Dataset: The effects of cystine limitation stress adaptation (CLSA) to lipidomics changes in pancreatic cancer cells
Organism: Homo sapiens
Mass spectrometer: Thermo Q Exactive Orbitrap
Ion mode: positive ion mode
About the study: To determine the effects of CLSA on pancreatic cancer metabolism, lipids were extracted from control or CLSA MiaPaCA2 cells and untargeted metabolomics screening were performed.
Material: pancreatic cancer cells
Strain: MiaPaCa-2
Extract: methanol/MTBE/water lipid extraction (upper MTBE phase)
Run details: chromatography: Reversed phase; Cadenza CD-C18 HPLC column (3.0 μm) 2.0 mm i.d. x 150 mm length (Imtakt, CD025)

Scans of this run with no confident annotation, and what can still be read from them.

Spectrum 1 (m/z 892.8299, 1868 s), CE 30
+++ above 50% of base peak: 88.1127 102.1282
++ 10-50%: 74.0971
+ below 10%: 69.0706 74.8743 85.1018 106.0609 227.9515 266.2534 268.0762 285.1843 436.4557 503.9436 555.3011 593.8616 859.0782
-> Fragments with one fitting formula: 102.1282 C6H16N+, 88.1127 C5H14N+, 85.1018 C6H13+, 74.0971 C4H12N+, 69.0706 C5H9+.

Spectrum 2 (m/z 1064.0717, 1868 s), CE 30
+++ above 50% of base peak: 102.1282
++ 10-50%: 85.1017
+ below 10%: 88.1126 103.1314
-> Fragments with one fitting formula: 102.1282 C6H16N+, 85.1017 C6H13+.

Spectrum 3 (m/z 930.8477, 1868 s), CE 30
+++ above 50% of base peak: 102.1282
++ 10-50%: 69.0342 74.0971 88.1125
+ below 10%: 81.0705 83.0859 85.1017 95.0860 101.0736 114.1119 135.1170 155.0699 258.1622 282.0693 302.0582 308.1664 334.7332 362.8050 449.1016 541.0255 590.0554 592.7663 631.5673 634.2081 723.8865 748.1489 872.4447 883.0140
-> Ion formula probably C59H112NO6+.
Peak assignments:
69.0342 C4H5O+
81.0705 C6H9+
83.0859 C6H11+
85.1017 C6H13+
95.0860 C7H11+
135.1170 C10H15+
155.0699 C8H11O3+
631.5673 C41H75O4+

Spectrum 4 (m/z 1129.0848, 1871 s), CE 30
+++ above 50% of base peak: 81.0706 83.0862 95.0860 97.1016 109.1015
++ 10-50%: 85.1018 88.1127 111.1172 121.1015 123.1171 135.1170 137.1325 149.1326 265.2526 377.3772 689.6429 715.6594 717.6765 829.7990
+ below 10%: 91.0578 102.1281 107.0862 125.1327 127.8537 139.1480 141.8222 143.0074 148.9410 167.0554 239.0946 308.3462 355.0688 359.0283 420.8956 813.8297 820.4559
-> Fragments with one fitting formula: 149.1326 C11H17+, 139.1480 C10H19+, 137.1325 C10H17+, 135.1170 C10H15+, 125.1327 C9H17+, 123.1171 C9H15+, 121.1015 C9H13+, 111.1172 C8H15+, 109.1015 C8H13+, 107.0862 C8H11+, 102.1281 C6H16N+, 97.1016 C7H13+, 95.0860 C7H11+, 88.1127 C5H14N+, 85.1018 C6H13+, 83.0862 C6H11+, 81.0706 C6H9+.

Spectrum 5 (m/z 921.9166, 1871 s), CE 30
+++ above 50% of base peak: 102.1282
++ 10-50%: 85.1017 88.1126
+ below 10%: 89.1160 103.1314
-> Fragments with one fitting formula: 102.1282 C6H16N+, 88.1126 C5H14N+, 85.1017 C6H13+.

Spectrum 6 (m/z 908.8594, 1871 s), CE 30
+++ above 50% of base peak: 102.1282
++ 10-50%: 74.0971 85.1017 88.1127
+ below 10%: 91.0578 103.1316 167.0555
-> Ion formula probably C57H114NO6+.
Peak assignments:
85.1017 C6H13+

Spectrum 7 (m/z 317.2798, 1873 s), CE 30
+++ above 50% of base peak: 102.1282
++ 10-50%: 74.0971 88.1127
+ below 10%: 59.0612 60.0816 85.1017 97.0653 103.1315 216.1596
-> Candidate ion formulas, none certain: C17H37N2O3+ (score 0.89, explains 80%). The first would be C17H36N2O3 as [M+H]+. Under C17H37N2O3+: fragments: 216.1596 C11H22NO3+, 102.1282 C6H16N+, 97.0653 C6H9O+, 88.1127 C5H14N+, 85.1017 C6H13+, 74.0971 C4H12N+, 60.0816 C3H10N+, 59.0612 C2H7N2+.

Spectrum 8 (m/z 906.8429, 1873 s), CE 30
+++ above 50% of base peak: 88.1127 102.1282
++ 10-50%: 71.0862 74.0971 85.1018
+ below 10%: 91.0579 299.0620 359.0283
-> Ion formula probably C57H112NO6+.
Peak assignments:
71.0862 C5H11+
85.1018 C6H13+

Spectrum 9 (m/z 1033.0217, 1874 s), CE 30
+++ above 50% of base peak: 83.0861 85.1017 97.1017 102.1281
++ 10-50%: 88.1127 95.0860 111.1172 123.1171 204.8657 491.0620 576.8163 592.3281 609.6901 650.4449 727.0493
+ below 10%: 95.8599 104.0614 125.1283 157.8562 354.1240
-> Fragments with one fitting formula: 123.1171 C9H15+, 111.1172 C8H15+, 102.1281 C6H16N+, 97.1017 C7H13+, 95.0860 C7H11+, 88.1127 C5H14N+, 85.1017 C6H13+, 83.0861 C6H11+.

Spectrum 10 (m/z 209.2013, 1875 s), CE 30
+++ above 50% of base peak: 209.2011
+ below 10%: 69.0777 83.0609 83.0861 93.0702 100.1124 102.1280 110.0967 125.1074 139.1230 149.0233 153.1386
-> Ion formula probably C13H25N2+.
Peak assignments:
83.0609 C4H7N2+
83.0861 C6H11+
93.0702 C7H9+
100.1124 C6H14N+
102.1280 C6H16N+
110.0967 C7H12N+ loss of C6H13N
125.1074 C7H13N2+ loss of C6H12
139.1230 C8H15N2+ loss of C5H10
153.1386 C9H17N2+ loss of C4H8
209.2011 C13H25N2+ (precursor)

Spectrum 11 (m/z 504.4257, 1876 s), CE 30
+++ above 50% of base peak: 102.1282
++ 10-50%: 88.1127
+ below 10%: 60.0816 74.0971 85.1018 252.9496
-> Candidate ion formulas, none certain: C28H58NO6+ (score 0.89, explains 88%). Fragments with one fitting formula: 102.1282 C6H16N+, 88.1127 C5H14N+, 85.1018 C6H13+, 74.0971 C4H12N+.

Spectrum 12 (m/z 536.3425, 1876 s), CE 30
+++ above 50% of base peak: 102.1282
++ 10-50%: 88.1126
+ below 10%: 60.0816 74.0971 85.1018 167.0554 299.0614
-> Candidate ion formulas, none certain: C26H50NO10+ (score 0.83, explains 77%). Under C26H50NO10+: fragment formulas: 167.0554 C5H11O6+, 85.1018 C6H13+.

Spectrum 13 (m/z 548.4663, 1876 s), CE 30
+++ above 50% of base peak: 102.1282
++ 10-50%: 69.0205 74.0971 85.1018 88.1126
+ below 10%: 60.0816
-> Candidate ion formulas, none certain: C34H62NO4+ (score 0.77, explains 68%). Fragments with one fitting formula: 102.1282 C6H16N+, 88.1126 C5H14N+, 85.1018 C6H13+, 74.0971 C4H12N+, 60.0816 C3H10N+.

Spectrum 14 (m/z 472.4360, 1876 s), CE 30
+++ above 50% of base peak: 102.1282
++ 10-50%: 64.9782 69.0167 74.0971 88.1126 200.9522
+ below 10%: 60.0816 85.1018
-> Candidate ion formulas, none certain: C28H58NO4+ (score 0.84, explains 50%). Under C28H58NO4+: fragments: 102.1282 C6H16N+, 88.1126 C5H14N+, 85.1018 C6H13+, 74.0971 C4H12N+, 60.0816 C3H10N+.

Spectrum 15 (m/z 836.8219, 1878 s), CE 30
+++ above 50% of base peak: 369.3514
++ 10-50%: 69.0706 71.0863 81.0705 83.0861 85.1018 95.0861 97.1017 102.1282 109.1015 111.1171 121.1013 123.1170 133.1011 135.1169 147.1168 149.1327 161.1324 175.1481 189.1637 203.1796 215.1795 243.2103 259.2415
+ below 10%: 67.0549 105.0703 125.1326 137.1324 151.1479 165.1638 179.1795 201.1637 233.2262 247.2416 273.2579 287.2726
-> Ion C57H106NO2+, likely [M+NH4]+ of C57H102O2; structure open.
Peak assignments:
67.0549 C5H7+
69.0706 C5H9+
71.0863 C5H11+
81.0705 C6H9+
83.0861 C6H11+
85.1018 C6H13+
95.0861 C7H11+
97.1017 C7H13+
105.0703 C8H9+
109.1015 C8H13+
111.1171 C8H15+
121.1013 C9H13+
123.1170 C9H15+
125.1326 C9H17+
133.1011 C10H13+
135.1169 C10H15+
137.1324 C10H17+
147.1168 C11H15+
149.1327 C11H17+
151.1479 C11H19+
161.1324 C12H17+
165.1638 C12H21+
175.1481 C13H19+
179.1795 C13H23+
189.1637 C14H21+
201.1637 C15H21+
203.1796 C15H23+
215.1795 C16H23+
233.2262 C17H29+
243.2103 C18H27+
247.2416 C18H31+
259.2415 C19H31+
273.2579 C20H33+
287.2726 C21H35+
369.3514 C27H45+
